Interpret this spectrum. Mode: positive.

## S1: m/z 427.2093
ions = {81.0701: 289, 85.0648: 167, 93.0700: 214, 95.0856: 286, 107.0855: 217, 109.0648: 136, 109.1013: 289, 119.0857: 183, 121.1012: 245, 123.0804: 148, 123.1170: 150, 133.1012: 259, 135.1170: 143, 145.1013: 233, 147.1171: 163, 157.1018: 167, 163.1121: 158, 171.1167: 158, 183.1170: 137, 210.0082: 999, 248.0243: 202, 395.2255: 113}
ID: By mass alone: 171.1167 C13H15+, 163.1121 C11H15O+, 147.1171 C11H15+, 135.1170 C10H15+, 133.1012 C10H13+, 123.1170 C9H15+, 123.0804 C8H11O+, 121.1012 C9H13+, 119.0857 C9H11+, 109.1013 C8H13+, 109.0648 C7H9O+, 107.0855 C8H11+, 95.0856 C7H11+, 93.0700 C7H9+, 85.0648 C5H9O+, 81.0701 C6H9+. Formula: undetermined. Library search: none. Retention 10.5 min.

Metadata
Source given for the study: environmental samples
Instrument: Q Exactive
This injection: extract: PPL solid-phase extraction, methanol elution; latitude and longitude as deposited: 34.85 N, 121.44 W; method: C18 reverse phase, positive ESI, Q Exactive; material: seawater dissolved organic matter
Dataset: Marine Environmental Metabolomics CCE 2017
